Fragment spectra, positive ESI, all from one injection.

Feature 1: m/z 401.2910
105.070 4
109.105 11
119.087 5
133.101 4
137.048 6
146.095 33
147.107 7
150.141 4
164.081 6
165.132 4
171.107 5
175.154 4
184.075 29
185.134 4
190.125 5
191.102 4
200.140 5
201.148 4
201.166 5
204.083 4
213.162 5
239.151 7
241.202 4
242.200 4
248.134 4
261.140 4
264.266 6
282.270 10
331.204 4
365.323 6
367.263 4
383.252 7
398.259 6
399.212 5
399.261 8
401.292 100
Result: By mass alone: 133.101 C10H13+, 105.070 C8H9+. No confident formula. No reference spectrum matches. Elutes at 5.7 min.

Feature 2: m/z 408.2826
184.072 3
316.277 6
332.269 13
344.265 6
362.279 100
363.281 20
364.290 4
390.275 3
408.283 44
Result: Neutral losses: CH2O2 to 362.279. Tentative formulas, best first: C22H38N3O4+ (72% of fragment height). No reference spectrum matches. Elutes at 5.9 min.

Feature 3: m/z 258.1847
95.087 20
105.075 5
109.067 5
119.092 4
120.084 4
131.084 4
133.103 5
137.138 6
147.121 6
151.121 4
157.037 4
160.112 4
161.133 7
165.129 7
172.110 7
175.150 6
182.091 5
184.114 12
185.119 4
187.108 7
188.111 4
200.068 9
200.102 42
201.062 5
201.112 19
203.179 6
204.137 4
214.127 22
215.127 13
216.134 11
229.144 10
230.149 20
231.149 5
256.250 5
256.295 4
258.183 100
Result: Best ion formula, uncertain: C17H24NO+. Elutes at 5.9 min.

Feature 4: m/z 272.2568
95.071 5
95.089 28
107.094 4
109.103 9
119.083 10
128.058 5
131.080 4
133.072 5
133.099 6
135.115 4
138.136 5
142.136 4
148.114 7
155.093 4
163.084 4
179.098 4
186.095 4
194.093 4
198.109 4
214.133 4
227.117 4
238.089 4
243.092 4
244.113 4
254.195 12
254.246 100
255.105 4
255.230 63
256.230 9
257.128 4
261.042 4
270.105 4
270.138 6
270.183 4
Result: Tentatively Myristoyl Ethanolamide, CCCCCCCCCCCCCC(=O)NCCO or a related isomer (C16H33NO2, [M+H]+). Elutes at 6.1 min.
Structure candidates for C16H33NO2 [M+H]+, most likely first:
Myristoyl Ethanolamide, CCCCCCCCCCCCCC(=O)NCCO: 24%
something else: 76%
Peaks:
254.246: C16H32NO+ loss of H2O
255.230: C16H31O2+ loss of NH3

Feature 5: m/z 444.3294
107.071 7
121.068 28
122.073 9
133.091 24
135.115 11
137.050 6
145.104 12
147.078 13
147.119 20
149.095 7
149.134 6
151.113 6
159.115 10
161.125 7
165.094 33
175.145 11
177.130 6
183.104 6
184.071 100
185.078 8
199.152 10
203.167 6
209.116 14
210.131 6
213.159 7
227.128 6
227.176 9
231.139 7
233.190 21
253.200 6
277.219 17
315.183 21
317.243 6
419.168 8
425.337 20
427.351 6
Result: By mass alone: 151.113 C10H15O+, 149.134 C11H17+. No confident formula. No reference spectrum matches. Elutes at 6.2 min.

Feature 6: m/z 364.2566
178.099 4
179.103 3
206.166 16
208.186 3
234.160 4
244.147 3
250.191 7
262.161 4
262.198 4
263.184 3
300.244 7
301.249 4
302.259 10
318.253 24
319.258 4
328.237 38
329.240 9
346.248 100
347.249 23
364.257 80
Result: Neutral losses: H2O to 346.248, 2 H2O to 328.237, CH2O2 to 318.253. Tentative formulas, best first: C20H34N3O3+ (69% of fragment height). If right, neutral C20H33N3O3, [M+H]+. If C20H34N3O3+: fragment formulas: 346.248 C20H32N3O2+, 328.237 C20H30N3O+, 318.253 C19H32N3O+, 302.259 C19H32N3+, 300.244 C19H30N3+, 250.191 C14H24N3O+, 206.166 C12H20N3+. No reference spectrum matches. Elutes at 6.3 min.

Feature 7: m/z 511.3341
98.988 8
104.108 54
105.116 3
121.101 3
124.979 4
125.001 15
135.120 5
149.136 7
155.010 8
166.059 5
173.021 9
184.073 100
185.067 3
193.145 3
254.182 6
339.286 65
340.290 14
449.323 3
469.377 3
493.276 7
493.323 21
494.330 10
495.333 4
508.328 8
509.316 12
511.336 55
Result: Neutral losses: H2O to 493.323. By mass alone: 104.108 C5H14NO+. No confident formula. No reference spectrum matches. Elutes at 6.5 min.

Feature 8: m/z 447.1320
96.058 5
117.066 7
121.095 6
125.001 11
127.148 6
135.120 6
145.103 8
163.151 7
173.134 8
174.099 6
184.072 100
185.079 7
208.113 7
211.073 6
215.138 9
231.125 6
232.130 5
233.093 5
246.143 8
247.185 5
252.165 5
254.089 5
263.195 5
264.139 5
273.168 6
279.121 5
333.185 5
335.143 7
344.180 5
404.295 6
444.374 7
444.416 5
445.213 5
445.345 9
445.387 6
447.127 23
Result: By mass alone: 127.148 C9H19+, 121.095 C4H13N2O2+. Tentative formulas, best first: C20H23N4O6S+ (74% of fragment height). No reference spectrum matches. Elutes at 6.8 min.

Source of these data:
Source given for the study: animalia
Mass spectrometer: maXis
Preparation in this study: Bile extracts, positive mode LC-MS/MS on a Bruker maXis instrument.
Material: bile
Method: positive mode LC-MS/MS, maXis
Dataset: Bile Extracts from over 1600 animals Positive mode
Tags: Bile Acids, Animals, Bile Salts
